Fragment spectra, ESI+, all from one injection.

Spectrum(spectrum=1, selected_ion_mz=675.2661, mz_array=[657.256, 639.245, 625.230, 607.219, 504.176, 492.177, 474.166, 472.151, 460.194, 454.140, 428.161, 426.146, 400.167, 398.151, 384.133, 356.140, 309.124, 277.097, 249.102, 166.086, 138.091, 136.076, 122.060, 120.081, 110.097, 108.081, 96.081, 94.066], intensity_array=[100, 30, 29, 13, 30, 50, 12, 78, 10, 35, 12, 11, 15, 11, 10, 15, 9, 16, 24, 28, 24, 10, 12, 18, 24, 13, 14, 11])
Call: C35H39N4O10+; most likely C35H38N4O10 as [M+H]+. No structure assigned. Class: Tetrapyrroles and derivatives. Confidence 0.87. Collision energy 27.5.
Peak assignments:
94.066 = C6H8N+
96.081 = C6H10N+
108.081 = C7H10N+
110.097 = C7H12N+
120.081 = C8H10N+
122.060 = C7H8NO+
136.076 = C8H10NO+
138.091 = C8H12NO+
166.086 = C9H12NO2+
249.102 = C16H13N2O+
277.097 = C17H13N2O2+
309.124 = C18H17N2O3+
356.140 = C22H18N3O2+
384.133 = C20H20N2O6+•
398.151 = C24H20N3O3+
400.167 = C24H22N3O3+
426.146 = C25H20N3O4+
428.161 = C25H22N3O4+
454.140 = C26H20N3O5+
460.194 = C19H30N3O10+
472.151 = C26H22N3O6+
474.166 = C26H24N3O6+
492.177 = C26H26N3O7+
504.176 = C27H26N3O7+
607.219 = C34H31N4O7+ (CH8O3 lost)
625.230 = C34H33N4O8+ (CH6O2 lost)
639.245 = C35H35N4O8+ (2 H2O lost)
657.256 = C35H37N4O9+ (H2O lost)

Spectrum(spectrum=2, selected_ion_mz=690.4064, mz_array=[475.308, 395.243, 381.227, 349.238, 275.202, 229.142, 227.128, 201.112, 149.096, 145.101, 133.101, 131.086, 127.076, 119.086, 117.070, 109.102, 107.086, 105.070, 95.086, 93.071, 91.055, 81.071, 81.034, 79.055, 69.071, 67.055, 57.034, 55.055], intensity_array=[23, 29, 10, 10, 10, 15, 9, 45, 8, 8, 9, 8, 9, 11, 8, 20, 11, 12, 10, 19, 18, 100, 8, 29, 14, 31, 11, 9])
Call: Ion formula probably C34H60NO13+. Confidence 0.83. Collision energy 27.5.
Peak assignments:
55.055 = C4H7+
57.034 = C3H5O+
67.055 = C5H7+
69.071 = C5H9+
79.055 = C6H7+
81.034 = C5H5O+
81.071 = C6H9+
91.055 = C7H7+
93.071 = C7H9+
95.086 = C7H11+
105.070 = C8H9+
107.086 = C8H11+
109.102 = C8H13+
117.070 = C9H9+
119.086 = C9H11+
127.076 = C7H11O2+
131.086 = C10H11+
133.101 = C10H13+
145.101 = C11H13+
149.096 = C10H13O+
201.112 = C10H17O4+
227.128 = C12H19O4+
275.202 = C18H27O2+
349.238 = C21H33O4+
381.227 = C21H33O6+
395.243 = C22H35O6+

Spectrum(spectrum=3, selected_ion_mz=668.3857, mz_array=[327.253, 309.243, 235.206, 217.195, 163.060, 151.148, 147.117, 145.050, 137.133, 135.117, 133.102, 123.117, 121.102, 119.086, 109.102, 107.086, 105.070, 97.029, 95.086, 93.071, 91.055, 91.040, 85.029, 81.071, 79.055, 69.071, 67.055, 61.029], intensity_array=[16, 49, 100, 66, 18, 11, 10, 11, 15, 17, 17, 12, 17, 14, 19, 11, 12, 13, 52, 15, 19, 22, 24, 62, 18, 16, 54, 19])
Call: Ion formula probably C31H58NO14+. Collision energy 27.5.
Peak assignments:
61.029 = C2H5O2+
67.055 = C5H7+
69.071 = C5H9+
79.055 = C6H7+
81.071 = C6H9+
85.029 = C4H5O2+
91.040 = C3H7O3+
91.055 = C7H7+
93.071 = C7H9+
95.086 = C7H11+
97.029 = C5H5O2+
105.070 = C8H9+
107.086 = C8H11+
109.102 = C8H13+
119.086 = C9H11+
121.102 = C9H13+
123.117 = C9H15+
133.102 = C10H13+
135.117 = C10H15+
137.133 = C10H17+
145.050 = C6H9O4+
147.117 = C11H15+
151.148 = C11H19+
163.060 = C6H11O5+
217.195 = C16H25+
235.206 = C16H27O+
309.243 = C19H33O3+
327.253 = C19H35O4+

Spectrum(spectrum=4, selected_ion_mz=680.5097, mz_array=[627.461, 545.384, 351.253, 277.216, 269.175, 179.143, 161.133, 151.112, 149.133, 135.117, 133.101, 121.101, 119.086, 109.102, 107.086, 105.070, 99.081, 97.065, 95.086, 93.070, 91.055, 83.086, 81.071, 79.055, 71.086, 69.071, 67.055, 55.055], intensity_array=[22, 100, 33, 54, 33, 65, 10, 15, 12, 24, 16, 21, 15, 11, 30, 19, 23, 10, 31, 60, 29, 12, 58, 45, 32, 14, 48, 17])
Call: Ion formula probably C39H70NO8+. Confidence 0.59. Collision energy 27.5.
Peak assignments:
55.055 = C4H7+
67.055 = C5H7+
69.071 = C5H9+
71.086 = C5H11+
79.055 = C6H7+
81.071 = C6H9+
83.086 = C6H11+
91.055 = C7H7+
93.070 = C7H9+
95.086 = C7H11+
97.065 = C6H9O+
99.081 = C6H11O+
105.070 = C8H9+
107.086 = C8H11+
109.102 = C8H13+
119.086 = C9H11+
121.101 = C9H13+
133.101 = C10H13+
135.117 = C10H15+
149.133 = C11H17+
151.112 = C10H15O+
161.133 = C12H17+
179.143 = C12H19O+
269.175 = C15H25O4+
277.216 = C18H29O2+
351.253 = C21H35O4+

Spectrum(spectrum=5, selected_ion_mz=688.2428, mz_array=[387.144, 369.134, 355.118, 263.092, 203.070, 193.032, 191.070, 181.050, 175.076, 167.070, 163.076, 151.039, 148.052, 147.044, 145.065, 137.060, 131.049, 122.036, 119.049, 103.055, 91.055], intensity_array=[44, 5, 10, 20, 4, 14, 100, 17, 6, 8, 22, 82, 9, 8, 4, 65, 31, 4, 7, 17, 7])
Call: Ion formula probably C34H42NO12S+. Confidence 0.53. Collision energy 27.5.
Peak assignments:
91.055 = C7H7+
103.055 = C8H7+
119.049 = C8H7O+
131.049 = C9H7O+
137.060 = C8H9O2+
145.065 = C10H9O+
147.044 = C9H7O2+
151.039 = C8H7O3+
163.076 = C10H11O2+
167.070 = C9H11O3+
175.076 = C11H11O2+
181.050 = C9H9O4+
191.070 = C11H11O3+
193.032 = C10H9O2S+
203.070 = C12H11O3+
263.092 = C14H15O5+
355.118 = C20H19O6+
369.134 = C21H21O6+
387.144 = C21H23O7+

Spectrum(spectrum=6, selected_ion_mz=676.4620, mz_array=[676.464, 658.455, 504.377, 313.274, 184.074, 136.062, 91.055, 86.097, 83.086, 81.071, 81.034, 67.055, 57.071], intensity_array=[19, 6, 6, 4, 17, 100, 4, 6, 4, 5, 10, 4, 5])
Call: Low-mass fragments fit 136.062 C5H6N5+, 86.097 C5H12N+, 81.071 C6H9+. Collision energy 27.5.

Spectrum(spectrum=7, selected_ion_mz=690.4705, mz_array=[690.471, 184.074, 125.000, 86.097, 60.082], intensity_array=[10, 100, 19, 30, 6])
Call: Candidate ion formulas, none certain: C36H69NO9P+ (85% of fragment height). Top candidate: [M+H]+ of C36H68NO9P. Assuming C36H69NO9P+: fragments: 184.074 C5H15NO4P+, 125.000 C2H6O4P+, 86.097 C5H12N+, 60.082 C3H10N+. Collision energy 27.5.

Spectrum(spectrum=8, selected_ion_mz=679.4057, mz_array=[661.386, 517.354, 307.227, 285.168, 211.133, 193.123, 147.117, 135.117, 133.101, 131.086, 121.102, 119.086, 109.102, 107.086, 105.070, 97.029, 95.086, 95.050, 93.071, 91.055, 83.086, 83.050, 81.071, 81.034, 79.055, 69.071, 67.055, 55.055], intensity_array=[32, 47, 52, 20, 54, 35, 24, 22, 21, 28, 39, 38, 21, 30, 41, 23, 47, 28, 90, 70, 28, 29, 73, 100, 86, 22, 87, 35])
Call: Ion formula probably C37H59O11+. Confidence 0.76. Collision energy 27.5.
Peak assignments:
55.055 = C4H7+
67.055 = C5H7+
69.071 = C5H9+
79.055 = C6H7+
81.034 = C5H5O+
81.071 = C6H9+
83.050 = C5H7O+
83.086 = C6H11+
91.055 = C7H7+
93.071 = C7H9+
95.050 = C6H7O+
95.086 = C7H11+
97.029 = C5H5O2+
105.070 = C8H9+
107.086 = C8H11+
109.102 = C8H13+
119.086 = C9H11+
121.102 = C9H13+
131.086 = C10H11+
133.101 = C10H13+
135.117 = C10H15+
147.117 = C11H15+
193.123 = C12H17O2+
211.133 = C12H19O3+
307.227 = C19H31O3+
517.354 = C31H49O6+

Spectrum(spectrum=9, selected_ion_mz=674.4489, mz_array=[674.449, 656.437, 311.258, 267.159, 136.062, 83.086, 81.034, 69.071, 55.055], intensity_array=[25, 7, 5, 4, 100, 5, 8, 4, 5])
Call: Low-mass fragments fit 136.062 C5H6N5+, 81.034 C5H5O+. Candidate ion formulas, none certain: C36H60N5O7+ (80% of fragment height). Collision energy 27.5.

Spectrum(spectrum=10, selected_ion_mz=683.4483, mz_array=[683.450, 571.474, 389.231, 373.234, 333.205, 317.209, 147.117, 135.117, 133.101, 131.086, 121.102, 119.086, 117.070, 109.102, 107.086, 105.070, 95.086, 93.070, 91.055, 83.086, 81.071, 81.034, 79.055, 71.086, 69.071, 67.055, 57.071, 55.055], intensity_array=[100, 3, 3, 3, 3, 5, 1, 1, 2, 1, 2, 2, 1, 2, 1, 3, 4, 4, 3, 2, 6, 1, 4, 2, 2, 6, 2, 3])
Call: Low-mass fragments fit 147.117 C11H15+, 135.117 C10H15+, 133.101 C10H13+, 131.086 C10H11+, 121.102 C9H13+, 119.086 C9H11+, 117.070 C9H9+, 109.102 C8H13+, 107.086 C8H11+, 105.070 C8H9+, 95.086 C7H11+, 93.070 C7H9+, 91.055 C7H7+, 81.071 C6H9+, 81.034 C5H5O+. Collision energy 27.5.

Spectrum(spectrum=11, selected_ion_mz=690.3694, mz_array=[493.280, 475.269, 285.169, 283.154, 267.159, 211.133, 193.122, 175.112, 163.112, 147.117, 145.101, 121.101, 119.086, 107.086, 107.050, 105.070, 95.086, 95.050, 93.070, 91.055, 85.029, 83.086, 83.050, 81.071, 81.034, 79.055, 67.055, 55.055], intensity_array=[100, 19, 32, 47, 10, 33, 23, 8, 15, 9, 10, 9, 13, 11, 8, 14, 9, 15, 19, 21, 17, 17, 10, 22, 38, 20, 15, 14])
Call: A weak lead: MGDG 24:5;O4, C33H52O14, [M+NH4]+. Confidence 0.52. Collision energy 27.5.
Peak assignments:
55.055 = C4H7+
67.055 = C5H7+
79.055 = C6H7+
81.034 = C5H5O+
81.071 = C6H9+
83.050 = C5H7O+
83.086 = C6H11+
85.029 = C4H5O2+
91.055 = C7H7+
93.070 = C7H9+
95.050 = C6H7O+
95.086 = C7H11+
105.070 = C8H9+
107.050 = C7H7O+
107.086 = C8H11+
119.086 = C9H11+
121.101 = C9H13+
145.101 = C11H13+
147.117 = C11H15+
163.112 = C11H15O+
175.112 = C12H15O+
193.122 = C12H17O2+
211.133 = C12H19O3+
267.159 = C15H23O4+
283.154 = C15H23O5+
285.169 = C15H25O5+
493.280 = C27H41O8+

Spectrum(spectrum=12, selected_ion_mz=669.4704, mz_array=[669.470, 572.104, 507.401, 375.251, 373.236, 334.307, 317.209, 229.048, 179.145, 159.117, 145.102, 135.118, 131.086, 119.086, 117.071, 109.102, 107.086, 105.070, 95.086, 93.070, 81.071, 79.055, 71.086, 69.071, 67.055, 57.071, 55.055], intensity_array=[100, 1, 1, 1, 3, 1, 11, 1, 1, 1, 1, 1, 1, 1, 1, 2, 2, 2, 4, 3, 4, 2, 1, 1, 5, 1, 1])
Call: Low-mass fragments fit 159.117 C12H15+, 131.086 C10H11+, 119.086 C9H11+, 109.102 C8H13+, 107.086 C8H11+, 105.070 C8H9+, 93.070 C7H9+, 81.071 C6H9+, 79.055 C6H7+, 71.086 C5H11+, 69.071 C5H9+. Collision energy 27.5.

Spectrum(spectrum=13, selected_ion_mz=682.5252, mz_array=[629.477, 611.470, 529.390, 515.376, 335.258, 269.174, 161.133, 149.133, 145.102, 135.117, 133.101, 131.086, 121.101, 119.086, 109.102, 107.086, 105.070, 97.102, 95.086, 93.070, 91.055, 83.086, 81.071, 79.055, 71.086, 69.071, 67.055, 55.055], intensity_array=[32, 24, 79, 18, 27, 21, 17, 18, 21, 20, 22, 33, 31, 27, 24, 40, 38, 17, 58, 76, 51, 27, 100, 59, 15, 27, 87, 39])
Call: Low-mass fragments fit 161.133 C12H17+, 149.133 C11H17+, 145.102 C11H13+, 135.117 C10H15+, 133.101 C10H13+, 131.086 C10H11+, 121.101 C9H13+, 119.086 C9H11+, 109.102 C8H13+, 107.086 C8H11+, 105.070 C8H9+, 97.102 C7H13+, 95.086 C7H11+, 93.070 C7H9+, 91.055 C7H7+, 83.086 C6H11+, 81.071 C6H9+, 79.055 C6H7+, 71.086 C5H11+. Collision energy 27.5.

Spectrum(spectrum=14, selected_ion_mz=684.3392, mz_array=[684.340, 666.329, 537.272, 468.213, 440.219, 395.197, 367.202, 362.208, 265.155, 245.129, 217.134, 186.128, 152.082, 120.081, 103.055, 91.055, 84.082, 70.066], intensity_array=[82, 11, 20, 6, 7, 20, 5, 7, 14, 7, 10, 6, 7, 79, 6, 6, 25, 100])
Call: Neutral losses: H2O to 666.329. Low-mass fragments fit 152.082 C7H10N3O+, 120.081 C8H10N+, 103.055 C8H7+, 91.055 C7H7+, 84.082 C5H10N+. Collision energy 27.5.

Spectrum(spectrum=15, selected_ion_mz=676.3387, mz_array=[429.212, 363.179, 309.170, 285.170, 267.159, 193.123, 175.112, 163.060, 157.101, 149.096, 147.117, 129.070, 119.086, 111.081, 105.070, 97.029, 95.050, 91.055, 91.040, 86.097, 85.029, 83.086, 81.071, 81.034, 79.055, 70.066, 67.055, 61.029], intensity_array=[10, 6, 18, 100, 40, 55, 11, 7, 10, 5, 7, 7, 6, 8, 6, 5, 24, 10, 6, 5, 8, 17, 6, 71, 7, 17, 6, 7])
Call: Candidate ion formulas, none certain: C28H54NO17+ (85% of fragment height); C41H46N3O6+ (88% of fragment height). Assuming C28H54NO17+: peaks explained: 309.170 C17H25O5+, 285.170 C15H25O5+, 267.159 C15H23O4+, 193.123 C12H17O2+, 175.112 C12H15O+, 163.060 C6H11O5+, 157.101 C12H13+, 149.096 C10H13O+, 147.117 C11H15+, 129.070 C10H9+, 119.086 C9H11+, 111.081 C7H11O+, 105.070 C8H9+, 97.029 C5H5O2+, 95.050 C6H7O+, 91.055 C7H7+, 91.040 C3H7O3+, 85.029 C4H5O2+, 83.086 C6H11+, 81.071 C6H9+, 81.034 C5H5O+, 79.055 C6H7+, 67.055 C5H7+, 61.029 C2H5O2+. Collision energy 27.5.

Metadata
Study organism: Solanum nigrum
Acquired on: Q Exactive
Data set: Reference metabolome of Solanum nigrum, several tissues, redundant spectra removed
